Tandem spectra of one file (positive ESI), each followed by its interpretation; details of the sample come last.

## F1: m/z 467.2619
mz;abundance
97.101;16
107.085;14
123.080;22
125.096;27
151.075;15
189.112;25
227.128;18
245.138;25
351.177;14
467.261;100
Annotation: Likely formula C23H40O8 ([M+Na]+, ion C23H40NaO8+). A better scan would help confirm this. Eluted at 4.0 min.
Annotated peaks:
  467.261 = precursor
  351.177 = C17H28NaO6+
  245.138 = C12H21O5+
  227.128 = C12H19O4+
  189.112 = C9H17O4+
  151.075 = C9H11O2+
  125.096 = C8H13O+
  123.080 = C8H11O+
  107.085 = C8H11+
  97.101 = C7H13+

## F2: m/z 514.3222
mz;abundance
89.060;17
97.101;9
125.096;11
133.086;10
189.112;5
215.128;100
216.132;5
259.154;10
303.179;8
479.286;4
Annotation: Likely formula C23H44O11 ([M+NH4]+, ion C23H48NO11+). Eluted at 4.0 min.
Annotated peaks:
  479.286 = C23H43O10+
  259.154 = C13H23O5+
  215.128 = C11H19O4+
  189.112 = C9H17O4+
  133.086 = C6H13O3+
  125.096 = C8H13O+
  97.101 = C7H13+
  89.060 = C4H9O2+

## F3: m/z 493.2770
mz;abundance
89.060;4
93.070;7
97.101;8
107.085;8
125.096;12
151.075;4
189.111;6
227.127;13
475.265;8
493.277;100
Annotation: Best ion formula, uncertain: C27H41O8+. Eluted at 4.0 min.
Annotated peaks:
  493.277 = precursor
  227.127 = C12H19O4+
  189.111 = C9H17O4+
  151.075 = C9H11O2+
  125.096 = C8H13O+
  107.085 = C8H11+
  97.101 = C7H13+
  93.070 = C7H9+

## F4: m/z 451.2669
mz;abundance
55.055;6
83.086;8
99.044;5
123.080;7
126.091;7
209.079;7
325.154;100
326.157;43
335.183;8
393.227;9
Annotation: Small ions: 83.086 C6H11+, 55.055 C4H7+. Eluted at 4.0 min.

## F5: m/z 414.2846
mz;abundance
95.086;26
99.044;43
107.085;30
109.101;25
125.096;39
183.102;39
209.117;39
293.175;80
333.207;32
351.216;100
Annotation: Best ion formula, uncertain: C22H40NO6+. The call may need more than this one scan. Eluted at 4.1 min.
Annotated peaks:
  351.216 = C20H31O5+
  333.207 = C20H29O4+
  209.117 = C12H17O3+
  183.102 = C10H15O3+
  125.096 = C8H13O+
  109.101 = C8H13+
  107.085 = C8H11+
  99.044 = C5H7O2+
  95.086 = C7H11+
Structure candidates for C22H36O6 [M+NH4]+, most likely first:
  CC(C)(C)c1cc(CCC(=O)OCC(CO)(CO)CO)cc(C(C)(C)C)c1O (0.34)
  not listed (0.66)

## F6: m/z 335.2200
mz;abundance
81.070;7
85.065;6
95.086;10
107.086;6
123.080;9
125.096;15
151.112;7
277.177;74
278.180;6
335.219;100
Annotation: Likely formula C18H32O4 ([M+Na]+, ion C18H32NaO4+). A better scan would help confirm this. Eluted at 4.1 min.
Annotated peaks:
  335.219 = precursor
  277.177 = C15H26NaO3+
  151.112 = C10H15O+
  125.096 = C8H13O+
  123.080 = C8H11O+
  107.086 = C8H11+
  95.086 = C7H11+
  85.065 = C5H9O+
  81.070 = C6H9+

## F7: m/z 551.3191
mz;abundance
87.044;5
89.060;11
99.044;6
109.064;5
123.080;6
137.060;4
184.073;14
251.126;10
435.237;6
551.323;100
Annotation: Small ions: 89.060 C4H9O2+, 87.044 C4H7O2+. Possible markers: 89.060 (polyethylene glycol unit). Ranked ion formulas (unconfirmed): C28H48NaO9+, score 0.13. Eluted at 4.1 min.

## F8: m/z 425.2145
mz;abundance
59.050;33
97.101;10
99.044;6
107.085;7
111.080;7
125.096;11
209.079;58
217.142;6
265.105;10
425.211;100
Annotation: Small ions: 107.085 C8H11+, 97.101 C7H13+, 59.050 C3H7O+. Ranked ion formulas (unconfirmed): C20H34NaO8+, score 0.18. Eluted at 4.1 min.

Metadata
Sample origin: Homo sapiens
Instrument: Q Exactive
Sample: method: C18 RP-UHPLC Q Exactive positive; material: feces; dose: 1 mg feces
Study: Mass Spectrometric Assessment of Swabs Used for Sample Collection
